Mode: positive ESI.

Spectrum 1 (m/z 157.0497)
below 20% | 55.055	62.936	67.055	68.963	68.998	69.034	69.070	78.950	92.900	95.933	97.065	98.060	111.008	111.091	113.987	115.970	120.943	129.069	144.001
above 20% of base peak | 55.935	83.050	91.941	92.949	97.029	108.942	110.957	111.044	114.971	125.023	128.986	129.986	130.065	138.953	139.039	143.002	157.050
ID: Best ion formula, uncertain: C7H9O4+. A better scan would help confirm this. The spectrum may be mixed. RT 178 s. CE 40.

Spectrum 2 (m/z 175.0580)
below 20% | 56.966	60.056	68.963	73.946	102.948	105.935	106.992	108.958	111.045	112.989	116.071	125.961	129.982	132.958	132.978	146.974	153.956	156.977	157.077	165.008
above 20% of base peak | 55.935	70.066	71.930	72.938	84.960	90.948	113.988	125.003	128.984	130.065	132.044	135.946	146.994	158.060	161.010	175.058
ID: Low-mass fragments fit 70.066 C4H8N+. The spectrum may be mixed. RT 178 s. CE 40.

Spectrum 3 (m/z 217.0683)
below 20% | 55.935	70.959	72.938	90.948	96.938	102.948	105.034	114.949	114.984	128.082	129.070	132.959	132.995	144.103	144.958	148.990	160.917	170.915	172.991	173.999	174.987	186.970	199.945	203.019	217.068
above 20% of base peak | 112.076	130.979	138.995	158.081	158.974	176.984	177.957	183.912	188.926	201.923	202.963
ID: Likely inorganic or metal-containing ion. Confidence 0.80. The spectrum may be mixed. RT 178 s. CE 40.

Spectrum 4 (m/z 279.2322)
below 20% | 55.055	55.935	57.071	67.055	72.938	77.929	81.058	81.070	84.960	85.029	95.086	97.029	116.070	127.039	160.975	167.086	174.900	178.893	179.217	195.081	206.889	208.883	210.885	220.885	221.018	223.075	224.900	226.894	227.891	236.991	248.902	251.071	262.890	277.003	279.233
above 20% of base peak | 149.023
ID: Best ion formula, uncertain: C18H31O2+. A better scan would help confirm this. Some main peaks are unassigned, so the spectrum may be mixed. The spectrum may be mixed. RT 178 s. CE 40.

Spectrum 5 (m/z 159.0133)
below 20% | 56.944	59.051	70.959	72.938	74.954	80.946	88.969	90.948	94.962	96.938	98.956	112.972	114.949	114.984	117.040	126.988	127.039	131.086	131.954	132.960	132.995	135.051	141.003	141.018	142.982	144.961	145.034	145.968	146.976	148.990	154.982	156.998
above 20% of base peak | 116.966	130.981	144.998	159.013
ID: Likely inorganic or metal-containing ion. Confidence 0.80. The spectrum may be mixed. RT 179 s. CE 40.

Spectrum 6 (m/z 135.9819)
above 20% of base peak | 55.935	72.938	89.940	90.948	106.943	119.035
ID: Likely inorganic or metal-containing ion. Confidence 0.80. The spectrum may be mixed. RT 180 s. CE 40.

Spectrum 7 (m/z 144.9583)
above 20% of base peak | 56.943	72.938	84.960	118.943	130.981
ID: Likely inorganic or metal-containing ion. Confidence 0.80. The spectrum may be mixed. RT 181 s. CE 40.

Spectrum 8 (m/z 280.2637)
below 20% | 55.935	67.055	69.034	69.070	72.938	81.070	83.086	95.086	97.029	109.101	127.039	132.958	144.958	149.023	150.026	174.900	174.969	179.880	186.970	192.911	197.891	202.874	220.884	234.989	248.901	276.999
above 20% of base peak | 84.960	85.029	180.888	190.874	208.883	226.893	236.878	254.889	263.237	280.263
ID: Low-mass fragments fit 109.101 C8H13+, 95.086 C7H11+, 83.086 C6H11+, 81.070 C6H9+, 69.070 C5H9+, 69.034 C4H5O+, 67.055 C5H7+. The spectrum may be mixed. RT 181 s. CE 40.

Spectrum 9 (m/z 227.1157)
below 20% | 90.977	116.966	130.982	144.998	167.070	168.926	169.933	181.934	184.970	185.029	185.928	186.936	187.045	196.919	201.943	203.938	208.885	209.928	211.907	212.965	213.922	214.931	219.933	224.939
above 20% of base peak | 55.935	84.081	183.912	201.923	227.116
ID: Composition C12H16N2NaO+; not identified further. This ion alone may not settle the call. Some main peaks are unassigned, so the spectrum may be mixed. The spectrum may be mixed. RT 181 s. CE 40.

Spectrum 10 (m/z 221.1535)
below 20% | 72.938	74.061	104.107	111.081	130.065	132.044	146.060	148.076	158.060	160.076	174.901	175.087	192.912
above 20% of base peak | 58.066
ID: Best ion formula, uncertain: C14H21O2+. This spectrum alone may not be enough to confirm it. The spectrum may be mixed. RT 181 s. CE 40.

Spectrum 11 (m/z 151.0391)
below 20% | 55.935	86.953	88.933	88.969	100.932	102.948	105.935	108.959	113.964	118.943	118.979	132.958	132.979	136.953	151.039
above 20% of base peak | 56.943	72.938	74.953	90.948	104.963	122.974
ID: Likely inorganic or metal-containing ion. Confidence 0.80. The spectrum may be mixed. RT 181 s. CE 40.

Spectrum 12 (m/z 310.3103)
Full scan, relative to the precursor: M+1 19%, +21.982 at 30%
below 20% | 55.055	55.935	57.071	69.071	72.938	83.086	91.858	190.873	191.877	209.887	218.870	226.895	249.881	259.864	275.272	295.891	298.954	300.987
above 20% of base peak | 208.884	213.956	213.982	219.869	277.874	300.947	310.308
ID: Low-mass fragments fit 83.086 C6H11+, 69.071 C5H9+, 57.071 C4H9+, 55.055 C4H7+. RT 182 s. CE 40.

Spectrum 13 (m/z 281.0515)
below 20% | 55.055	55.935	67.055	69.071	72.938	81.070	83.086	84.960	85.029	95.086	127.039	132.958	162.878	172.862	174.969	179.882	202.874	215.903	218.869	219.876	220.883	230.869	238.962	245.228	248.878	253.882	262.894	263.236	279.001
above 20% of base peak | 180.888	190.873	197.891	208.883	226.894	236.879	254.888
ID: Likely inorganic or metal-containing ion. Confidence 0.80. The spectrum may be mixed. RT 182 s. CE 40.

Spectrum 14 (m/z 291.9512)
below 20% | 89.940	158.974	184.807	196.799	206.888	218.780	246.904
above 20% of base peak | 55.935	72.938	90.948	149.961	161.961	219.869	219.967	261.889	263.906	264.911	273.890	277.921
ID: Likely inorganic or metal-containing ion. Confidence 0.80. RT 183 s. CE 40.

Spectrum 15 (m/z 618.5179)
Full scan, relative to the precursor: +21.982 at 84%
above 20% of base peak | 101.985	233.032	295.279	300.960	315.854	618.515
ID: Likely inorganic or metal-containing ion. Confidence 0.65. RT 184 s. CE 40.

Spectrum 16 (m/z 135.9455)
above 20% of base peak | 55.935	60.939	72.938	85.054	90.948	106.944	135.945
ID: Likely inorganic or metal-containing ion. Confidence 0.80. The spectrum may be mixed. RT 184 s. CE 40.

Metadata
Organism or sample type: Triticum aestivum
Instrument: Thermo Q Exactive HF-X Orbitrap
Extract: 80% methanol
Method: positive polarity, C18
Material: grain
Strain: Zhengmai 7698
Sample: cultivar: ZM7698; chromatography: Reversed phase; Thermo Hypersil GOLD C18 (100 x 2.1mm, 1.9um)
Dataset: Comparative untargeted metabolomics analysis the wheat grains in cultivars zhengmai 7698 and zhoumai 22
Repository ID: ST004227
